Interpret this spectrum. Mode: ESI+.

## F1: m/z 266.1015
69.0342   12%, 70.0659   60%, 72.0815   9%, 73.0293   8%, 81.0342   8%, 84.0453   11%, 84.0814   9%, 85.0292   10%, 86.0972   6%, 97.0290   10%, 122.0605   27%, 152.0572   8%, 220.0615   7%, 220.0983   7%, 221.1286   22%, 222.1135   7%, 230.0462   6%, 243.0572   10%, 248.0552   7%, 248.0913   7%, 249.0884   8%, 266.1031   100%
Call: Mass differences fit H2O to 248.0913, CO2 to 222.1135, CH2O2 to 220.0983, C2H6O to 220.0615. Ion formula probably C13H16NO5+. Another ion of the same compound would help confirm this. Confidence 0.57. Retention time: 4.3 min.

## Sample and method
Source given for the study: cereal vinegar sediment (food)
MS platform: Q Exactive HF-X
Sample: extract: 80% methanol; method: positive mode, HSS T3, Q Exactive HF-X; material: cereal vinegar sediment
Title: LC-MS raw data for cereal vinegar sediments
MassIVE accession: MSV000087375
